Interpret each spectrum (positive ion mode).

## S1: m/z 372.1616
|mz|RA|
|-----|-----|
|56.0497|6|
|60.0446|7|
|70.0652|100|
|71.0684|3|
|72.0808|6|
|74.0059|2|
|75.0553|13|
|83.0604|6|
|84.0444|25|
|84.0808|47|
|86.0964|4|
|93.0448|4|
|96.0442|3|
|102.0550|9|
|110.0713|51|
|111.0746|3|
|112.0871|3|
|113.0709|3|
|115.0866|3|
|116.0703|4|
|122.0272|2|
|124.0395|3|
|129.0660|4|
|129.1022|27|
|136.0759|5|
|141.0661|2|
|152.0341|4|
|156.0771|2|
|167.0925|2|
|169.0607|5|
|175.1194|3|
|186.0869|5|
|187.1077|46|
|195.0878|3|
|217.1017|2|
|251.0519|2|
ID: Fragments with one fitting formula: 110.0713 C5H8N3+, 84.0808 C5H10N+, 70.0652 C4H8N+. Commonly read as 110.0713 (histidine immonium), 84.0808 (lysine or pipecolate immonium), 70.0652 (proline immonium), though other structures fit. No confident formula. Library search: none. Observed at 63 s.

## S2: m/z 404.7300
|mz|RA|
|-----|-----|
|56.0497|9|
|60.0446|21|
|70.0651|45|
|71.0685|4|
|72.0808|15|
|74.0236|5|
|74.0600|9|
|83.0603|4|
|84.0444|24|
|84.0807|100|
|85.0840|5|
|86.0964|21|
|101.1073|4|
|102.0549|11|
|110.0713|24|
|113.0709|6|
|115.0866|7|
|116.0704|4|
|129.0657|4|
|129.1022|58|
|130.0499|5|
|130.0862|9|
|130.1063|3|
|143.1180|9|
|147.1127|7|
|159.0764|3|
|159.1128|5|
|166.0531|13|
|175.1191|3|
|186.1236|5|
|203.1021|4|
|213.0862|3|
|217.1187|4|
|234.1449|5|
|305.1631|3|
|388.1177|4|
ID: Fragments with one fitting formula: 129.1022 C6H13N2O+, 84.0807 C5H10N+, 70.0651 C4H8N+. Commonly read as 84.0807 (lysine or pipecolate immonium), 70.0651 (proline immonium), though other structures fit. No confident formula. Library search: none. Observed at 63 s.

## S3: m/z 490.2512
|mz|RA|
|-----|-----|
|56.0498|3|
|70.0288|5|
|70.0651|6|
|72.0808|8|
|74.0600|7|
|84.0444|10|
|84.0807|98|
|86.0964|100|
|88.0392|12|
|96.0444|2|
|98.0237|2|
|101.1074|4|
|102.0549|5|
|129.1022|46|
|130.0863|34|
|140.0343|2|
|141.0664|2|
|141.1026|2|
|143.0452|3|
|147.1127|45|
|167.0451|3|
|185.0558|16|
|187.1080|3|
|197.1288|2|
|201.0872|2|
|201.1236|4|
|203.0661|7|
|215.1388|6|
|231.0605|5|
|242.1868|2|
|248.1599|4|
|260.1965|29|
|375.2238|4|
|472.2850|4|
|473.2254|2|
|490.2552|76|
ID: Fragments with one fitting formula: 129.1022 C6H13N2O+, 86.0964 C5H12N+, 84.0807 C5H10N+. Commonly read as 86.0964 (leucine or isoleucine immonium), 84.0807 (lysine or pipecolate immonium), though other structures fit. Ranked ion formulas (unconfirmed): C20H36N5O9+, score 0.54. The first would be C20H35N5O9 as [M+H]+. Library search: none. Observed at 69 s.

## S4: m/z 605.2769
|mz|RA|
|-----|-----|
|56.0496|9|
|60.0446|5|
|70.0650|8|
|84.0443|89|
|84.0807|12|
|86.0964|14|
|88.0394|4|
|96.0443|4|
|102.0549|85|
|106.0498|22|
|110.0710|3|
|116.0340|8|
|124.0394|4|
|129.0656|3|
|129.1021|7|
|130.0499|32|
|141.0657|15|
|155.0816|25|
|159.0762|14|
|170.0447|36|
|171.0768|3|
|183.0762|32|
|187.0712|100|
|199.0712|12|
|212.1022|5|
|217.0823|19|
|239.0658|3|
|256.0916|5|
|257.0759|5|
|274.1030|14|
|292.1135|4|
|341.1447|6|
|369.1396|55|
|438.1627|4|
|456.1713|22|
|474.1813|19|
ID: Fragments with one fitting formula: 130.0499 C5H8NO3+, 102.0549 C4H8NO2+, 84.0443 C4H6NO+. Commonly read as 84.0443 (glutamate or glutamine fragment), though other structures fit. No confident formula. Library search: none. Observed at 71 s.

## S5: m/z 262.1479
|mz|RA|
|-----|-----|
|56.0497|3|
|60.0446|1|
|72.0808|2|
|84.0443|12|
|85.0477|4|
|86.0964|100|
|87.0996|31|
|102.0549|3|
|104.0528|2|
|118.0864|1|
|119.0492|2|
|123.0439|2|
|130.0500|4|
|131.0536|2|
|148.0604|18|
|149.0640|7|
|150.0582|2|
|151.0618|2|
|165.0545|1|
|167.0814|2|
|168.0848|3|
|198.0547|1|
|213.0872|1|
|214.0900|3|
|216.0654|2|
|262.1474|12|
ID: Tentatively Leu-Glu, CC(C)CC(N)C(=O)NC(CCC(=O)O)C(=O)O or a related isomer (C11H20N2O5, [M+H]+). What was isolated is the M+1 isotope of that ion. Observed at 73 s.

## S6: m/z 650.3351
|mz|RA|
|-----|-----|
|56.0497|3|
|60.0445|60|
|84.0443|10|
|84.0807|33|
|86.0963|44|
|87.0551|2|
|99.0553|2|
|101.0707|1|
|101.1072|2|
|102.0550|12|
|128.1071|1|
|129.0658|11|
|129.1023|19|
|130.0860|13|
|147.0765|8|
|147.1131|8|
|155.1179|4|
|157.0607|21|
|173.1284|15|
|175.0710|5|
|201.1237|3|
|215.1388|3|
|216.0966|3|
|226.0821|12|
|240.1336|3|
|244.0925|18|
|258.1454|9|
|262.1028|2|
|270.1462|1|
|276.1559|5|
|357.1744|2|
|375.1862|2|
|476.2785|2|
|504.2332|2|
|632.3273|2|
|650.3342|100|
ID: Fragments with one fitting formula: 86.0963 C5H12N+, 84.0807 C5H10N+, 60.0445 C2H6NO+. Commonly read as 86.0963 (leucine or isoleucine immonium), 84.0807 (lysine or pipecolate immonium), though other structures fit. No confident formula. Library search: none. Observed at 75 s.

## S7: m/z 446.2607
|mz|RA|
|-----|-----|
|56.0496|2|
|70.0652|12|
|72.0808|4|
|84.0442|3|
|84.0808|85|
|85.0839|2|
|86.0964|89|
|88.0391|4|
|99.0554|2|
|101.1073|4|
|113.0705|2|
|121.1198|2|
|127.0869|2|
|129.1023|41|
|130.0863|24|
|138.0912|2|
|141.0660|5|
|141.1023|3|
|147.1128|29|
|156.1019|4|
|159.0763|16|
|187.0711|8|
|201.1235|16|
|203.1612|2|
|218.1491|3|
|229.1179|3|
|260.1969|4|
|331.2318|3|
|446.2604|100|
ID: Assigned ions: 159.0763 C6H11N2O3+, 147.1128 C6H15N2O2+, 130.0863 C6H12NO2+, 129.1023 C6H13N2O+, 86.0964 C5H12N+, 84.0808 C5H10N+. C19H36N5O7+; most likely C19H35N5O7 as [M+H]+. No structure assigned. Observed at 81 s.

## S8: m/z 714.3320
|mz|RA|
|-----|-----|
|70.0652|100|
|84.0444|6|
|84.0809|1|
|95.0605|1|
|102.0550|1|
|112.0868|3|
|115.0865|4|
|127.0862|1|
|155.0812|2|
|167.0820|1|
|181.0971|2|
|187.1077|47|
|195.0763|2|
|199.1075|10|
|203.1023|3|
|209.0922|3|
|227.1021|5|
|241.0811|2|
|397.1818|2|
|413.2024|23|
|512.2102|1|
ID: Fragments with one fitting formula: 84.0444 C4H6NO+, 70.0652 C4H8N+. Commonly read as 70.0652 (proline immonium), though other structures fit. No confident formula. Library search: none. Observed at 82 s.

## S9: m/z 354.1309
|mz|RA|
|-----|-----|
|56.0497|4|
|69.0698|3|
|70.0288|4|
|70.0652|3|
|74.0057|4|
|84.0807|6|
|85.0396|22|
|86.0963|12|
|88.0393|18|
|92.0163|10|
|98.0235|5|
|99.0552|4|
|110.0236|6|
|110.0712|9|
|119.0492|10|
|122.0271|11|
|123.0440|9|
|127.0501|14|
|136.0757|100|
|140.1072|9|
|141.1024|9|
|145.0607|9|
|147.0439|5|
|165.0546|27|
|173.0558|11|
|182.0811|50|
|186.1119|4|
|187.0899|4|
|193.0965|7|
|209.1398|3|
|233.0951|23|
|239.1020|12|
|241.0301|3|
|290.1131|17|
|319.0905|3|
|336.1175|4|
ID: Tentatively Asp-Gly-Tyr, NC(CC(=O)O)C(=O)NCC(=O)NC(Cc1ccc(O)cc1)C(=O)O or a related isomer (C15H19N3O7, [M+H]+). Observed at 88 s.
Ranked candidates for C15H19N3O7 [M+H]+: 56% Asp-Gly-Tyr, NC(CC(=O)O)C(=O)NCC(=O)NC(Cc1ccc(O)cc1)C(=O)O; 4% Gly-Asp-Tyr, NCC(=O)NC(CC(=O)O)C(=O)NC(Cc1ccc(O)cc1)C(=O)O; 40% none of these

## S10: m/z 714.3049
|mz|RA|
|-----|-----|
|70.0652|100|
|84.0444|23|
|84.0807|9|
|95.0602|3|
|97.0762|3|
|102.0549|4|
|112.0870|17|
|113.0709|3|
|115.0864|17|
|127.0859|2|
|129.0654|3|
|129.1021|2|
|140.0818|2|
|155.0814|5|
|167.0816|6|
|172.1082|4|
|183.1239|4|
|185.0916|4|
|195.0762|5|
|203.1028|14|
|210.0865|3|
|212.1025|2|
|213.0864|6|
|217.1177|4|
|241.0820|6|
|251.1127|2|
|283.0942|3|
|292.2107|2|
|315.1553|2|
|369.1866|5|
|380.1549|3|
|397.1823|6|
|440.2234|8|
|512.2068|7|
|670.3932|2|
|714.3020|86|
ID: Fragments with one fitting formula: 115.0864 C5H11N2O+, 84.0444 C4H6NO+, 70.0652 C4H8N+. Commonly read as 84.0444 (glutamate or glutamine fragment), 70.0652 (proline immonium), though other structures fit. Ranked ion formulas (unconfirmed): C27H48N5O17+, score 0.24. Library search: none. Observed at 90 s.

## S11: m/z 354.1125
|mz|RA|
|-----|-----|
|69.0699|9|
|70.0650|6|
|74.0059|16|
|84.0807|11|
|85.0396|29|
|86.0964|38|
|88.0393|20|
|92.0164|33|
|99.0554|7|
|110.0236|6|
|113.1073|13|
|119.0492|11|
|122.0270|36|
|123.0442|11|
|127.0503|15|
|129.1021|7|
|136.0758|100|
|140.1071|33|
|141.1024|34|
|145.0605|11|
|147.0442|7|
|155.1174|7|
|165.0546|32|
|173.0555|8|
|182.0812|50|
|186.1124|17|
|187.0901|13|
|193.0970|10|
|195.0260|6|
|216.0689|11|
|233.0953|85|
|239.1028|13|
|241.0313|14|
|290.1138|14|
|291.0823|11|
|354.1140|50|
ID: Fragments with one fitting formula: 141.1024 C7H13N2O+, 136.0758 C8H10NO+, 86.0964 C5H12N+. Commonly read as 136.0758 (tyrosine immonium), 86.0964 (leucine or isoleucine immonium), though other structures fit. Ranked ion formulas (unconfirmed): C15H20N3O5S+, score 0.21. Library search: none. Observed at 90 s.

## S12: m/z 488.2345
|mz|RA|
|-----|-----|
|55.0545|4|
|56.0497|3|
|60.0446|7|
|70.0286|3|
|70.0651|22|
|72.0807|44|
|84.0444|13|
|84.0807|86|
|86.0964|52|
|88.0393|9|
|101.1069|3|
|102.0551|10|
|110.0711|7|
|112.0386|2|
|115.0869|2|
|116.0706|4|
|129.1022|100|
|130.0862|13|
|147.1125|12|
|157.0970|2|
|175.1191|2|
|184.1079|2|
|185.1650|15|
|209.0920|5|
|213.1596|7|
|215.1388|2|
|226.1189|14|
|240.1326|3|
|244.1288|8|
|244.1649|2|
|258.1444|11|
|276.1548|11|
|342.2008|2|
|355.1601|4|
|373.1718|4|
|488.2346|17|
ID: [M+H]+ of C20H33N5O9; probably Ac-SDKP, CC(=O)NC(CO)C(=O)NC(CC(=O)O)C(=O)NC(CCCCN)C(=O)N1CCCC1C(=O)O or a near isomer. Likely class: Polypeptides. Observed at 92 s.
Ranked candidates for C20H33N5O9 [M+H]+: 70% Ac-SDKP, CC(=O)NC(CO)C(=O)NC(CC(=O)O)C(=O)NC(CCCCN)C(=O)N1CCCC1C(=O)O; 30% none of these

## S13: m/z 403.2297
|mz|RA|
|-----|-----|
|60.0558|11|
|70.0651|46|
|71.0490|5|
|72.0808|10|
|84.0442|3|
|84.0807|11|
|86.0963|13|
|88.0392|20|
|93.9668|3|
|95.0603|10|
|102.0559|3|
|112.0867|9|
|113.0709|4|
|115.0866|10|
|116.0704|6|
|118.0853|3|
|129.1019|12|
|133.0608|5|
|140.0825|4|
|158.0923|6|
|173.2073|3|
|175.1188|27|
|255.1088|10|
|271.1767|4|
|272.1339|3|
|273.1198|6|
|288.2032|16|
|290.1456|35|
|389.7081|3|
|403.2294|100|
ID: Fragments: 290.1456 C10H20N5O5+, 175.1188 C6H15N4O2+, 88.0392 C3H6NO2+, 70.0651 C4H8N+. Tentatively leucylaspartylarginine, CC(C)CC(N)C(=O)NC(CC(=O)O)C(=O)NC(CCCN=C(N)N)C(=O)O or a related isomer (C16H30N6O6, [M+H]+). Likely class: Polypeptides. Observed at 103 s.

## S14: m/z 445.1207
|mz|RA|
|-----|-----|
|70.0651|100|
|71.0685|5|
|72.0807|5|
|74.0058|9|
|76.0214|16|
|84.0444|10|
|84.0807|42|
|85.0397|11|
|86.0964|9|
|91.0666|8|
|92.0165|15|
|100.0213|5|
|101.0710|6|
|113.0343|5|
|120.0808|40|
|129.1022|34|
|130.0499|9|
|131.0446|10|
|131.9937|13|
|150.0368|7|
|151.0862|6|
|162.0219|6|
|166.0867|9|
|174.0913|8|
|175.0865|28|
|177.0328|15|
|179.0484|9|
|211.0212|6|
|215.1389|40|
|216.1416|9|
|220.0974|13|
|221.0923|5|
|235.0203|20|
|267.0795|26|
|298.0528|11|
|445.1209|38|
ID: Fragments with one fitting formula: 120.0808 C8H10N+, 84.0807 C5H10N+, 70.0651 C4H8N+. Commonly read as 120.0808 (phenylalanine immonium), 84.0807 (lysine or pipecolate immonium), 70.0651 (proline immonium), though other structures fit. No confident formula. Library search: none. Observed at 118 s.

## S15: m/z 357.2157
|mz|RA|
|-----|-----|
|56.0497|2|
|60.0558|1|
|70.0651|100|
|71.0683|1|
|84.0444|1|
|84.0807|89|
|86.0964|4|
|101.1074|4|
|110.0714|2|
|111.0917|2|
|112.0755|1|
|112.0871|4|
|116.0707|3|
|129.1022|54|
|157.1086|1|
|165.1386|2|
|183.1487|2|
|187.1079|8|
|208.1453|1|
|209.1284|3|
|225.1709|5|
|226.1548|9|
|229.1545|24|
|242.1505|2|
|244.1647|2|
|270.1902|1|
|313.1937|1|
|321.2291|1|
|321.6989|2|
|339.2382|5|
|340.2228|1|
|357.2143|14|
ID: C16H29N4O5+; most likely C16H28N4O5 as [M+H]+. No structure assigned. Observed at 119 s.

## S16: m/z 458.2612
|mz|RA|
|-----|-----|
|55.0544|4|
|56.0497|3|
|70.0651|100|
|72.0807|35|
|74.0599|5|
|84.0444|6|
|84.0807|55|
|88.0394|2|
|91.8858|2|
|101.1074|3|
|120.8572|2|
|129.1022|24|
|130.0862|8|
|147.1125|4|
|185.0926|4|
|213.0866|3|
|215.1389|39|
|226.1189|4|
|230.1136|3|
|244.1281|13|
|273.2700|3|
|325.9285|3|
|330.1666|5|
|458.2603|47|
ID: Best ion formula, uncertain: C20H36N5O7+. This ion alone may not settle the call. Observed at 120 s.

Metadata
Source: Homo sapiens
Instrument: Q Exactive
Treatment: before Trikafta
Clinical group: cystic fibrosis
Dataset: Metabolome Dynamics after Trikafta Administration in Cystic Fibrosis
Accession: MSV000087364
